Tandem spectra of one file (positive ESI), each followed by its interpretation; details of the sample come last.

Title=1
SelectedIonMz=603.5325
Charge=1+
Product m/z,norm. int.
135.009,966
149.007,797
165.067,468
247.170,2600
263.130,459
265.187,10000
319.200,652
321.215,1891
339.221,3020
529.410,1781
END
Composition C39H71O4+; not identified further. A better scan would help confirm this. Some main peaks are unassigned, so the spectrum may be mixed. tR 28.1 min.

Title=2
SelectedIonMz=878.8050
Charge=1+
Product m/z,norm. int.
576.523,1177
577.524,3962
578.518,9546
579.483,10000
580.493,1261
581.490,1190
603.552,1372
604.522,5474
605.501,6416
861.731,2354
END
Best ion formula, uncertain: C55H106NO6+. The selected precursor is its M+2 isotope peak. tR 28.2 min.

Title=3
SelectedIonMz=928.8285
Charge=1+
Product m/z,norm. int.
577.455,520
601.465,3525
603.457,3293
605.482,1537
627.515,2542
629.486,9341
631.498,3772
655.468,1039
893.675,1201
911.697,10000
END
Composition C59H110NO6+; not identified further. A better scan would help confirm this. Some main peaks are unassigned, so the spectrum may be mixed. tR 28.2 min.

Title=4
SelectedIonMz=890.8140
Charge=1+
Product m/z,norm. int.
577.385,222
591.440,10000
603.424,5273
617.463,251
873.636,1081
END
Best ion formula, uncertain: C56H108NO6+. Some main peaks are unassigned, so the spectrum may be mixed. tR 28.2 min.

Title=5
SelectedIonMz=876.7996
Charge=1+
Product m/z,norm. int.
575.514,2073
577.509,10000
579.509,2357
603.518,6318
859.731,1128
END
Composition C55H106NO6+; not identified further. A better scan would help confirm this. tR 28.2 min.

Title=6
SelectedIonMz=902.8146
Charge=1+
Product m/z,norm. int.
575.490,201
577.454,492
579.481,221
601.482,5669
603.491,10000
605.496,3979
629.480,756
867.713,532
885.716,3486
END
Composition C57H108NO6+; not identified further. A better scan would help confirm this. tR 28.2 min.

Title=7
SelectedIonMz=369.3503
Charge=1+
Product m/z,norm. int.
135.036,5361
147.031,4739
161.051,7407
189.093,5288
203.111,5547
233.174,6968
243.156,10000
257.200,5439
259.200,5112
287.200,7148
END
Composition C27H45+; not identified further. A better scan would help confirm this. Some main peaks are unassigned, so the spectrum may be mixed. tR 28.3 min.

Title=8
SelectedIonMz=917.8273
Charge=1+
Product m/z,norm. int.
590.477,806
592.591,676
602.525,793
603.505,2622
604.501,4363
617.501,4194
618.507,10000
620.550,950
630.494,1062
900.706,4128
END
Best ion formula, uncertain: C57H109N2O6+. Another ion of the same compound would help confirm this. Estimated probability 0.73. tR 28.3 min.
Peak assignments: m/z 618.507 C38H68NO5+; m/z 617.501 C38H67NO5+•; m/z 590.477 C36H64NO5+

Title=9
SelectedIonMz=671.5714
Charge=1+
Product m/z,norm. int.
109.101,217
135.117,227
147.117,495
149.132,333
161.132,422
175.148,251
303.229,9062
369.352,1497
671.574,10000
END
Tentatively the lipid CE 18:2 (C45H76O2, [M+Na]+). Estimated probability 0.58. tR 28.3 min.
Peak assignments: m/z 671.574 C45H76NaO2+ precursor; m/z 369.352 C27H45+; m/z 303.229 C18H32NaO2+; m/z 161.132 C12H17+; m/z 147.117 C11H15+

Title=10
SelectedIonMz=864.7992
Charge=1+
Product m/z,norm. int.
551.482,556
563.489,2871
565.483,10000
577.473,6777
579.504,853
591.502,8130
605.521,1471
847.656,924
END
Best ion formula, uncertain: C54H106NO6+. A better scan would help confirm this. Some main peaks are unassigned, so the spectrum may be mixed. tR 28.3 min.

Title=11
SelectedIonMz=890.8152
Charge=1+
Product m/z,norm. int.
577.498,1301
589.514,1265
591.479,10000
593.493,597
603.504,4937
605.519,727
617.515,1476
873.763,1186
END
Best ion formula, uncertain: C56H108NO6+. Some main peaks are unassigned, so the spectrum may be mixed. tR 28.3 min.

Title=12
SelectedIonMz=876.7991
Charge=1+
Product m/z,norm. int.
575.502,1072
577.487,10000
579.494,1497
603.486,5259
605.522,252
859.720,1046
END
Composition C55H106NO6+; not identified further. A better scan would help confirm this. tR 28.4 min.

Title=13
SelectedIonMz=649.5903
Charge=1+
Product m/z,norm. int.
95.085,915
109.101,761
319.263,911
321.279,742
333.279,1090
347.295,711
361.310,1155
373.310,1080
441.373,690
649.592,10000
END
Best ion formula, uncertain: C45H77O2+. Estimated probability 0.77. tR 28.4 min.
Peak assignments: m/z 649.592 C45H77O2+ precursor; m/z 441.373 C30H49O2+; m/z 373.310 C25H41O2+; m/z 361.310 C24H41O2+; m/z 347.295 C23H39O2+; m/z 333.279 C22H37O2+; m/z 321.279 C21H37O2+; m/z 319.263 C21H35O2+; m/z 109.101 C8H13+; m/z 95.085 C7H11+

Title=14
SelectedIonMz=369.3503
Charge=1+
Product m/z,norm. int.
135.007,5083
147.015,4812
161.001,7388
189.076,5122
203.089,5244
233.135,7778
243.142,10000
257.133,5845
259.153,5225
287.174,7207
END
Composition C27H45+; not identified further. A better scan would help confirm this. Some main peaks are unassigned, so the spectrum may be mixed. tR 28.4 min.

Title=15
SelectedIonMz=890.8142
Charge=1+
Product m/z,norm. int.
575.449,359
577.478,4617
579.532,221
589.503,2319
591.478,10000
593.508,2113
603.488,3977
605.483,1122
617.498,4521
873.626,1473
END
Composition C56H108NO6+; not identified further. A better scan would help confirm this. Some main peaks are unassigned, so the spectrum may be mixed. tR 28.5 min.

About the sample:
Organism or sample type: Homo sapiens
Instrument: LTQ Velos ETD
This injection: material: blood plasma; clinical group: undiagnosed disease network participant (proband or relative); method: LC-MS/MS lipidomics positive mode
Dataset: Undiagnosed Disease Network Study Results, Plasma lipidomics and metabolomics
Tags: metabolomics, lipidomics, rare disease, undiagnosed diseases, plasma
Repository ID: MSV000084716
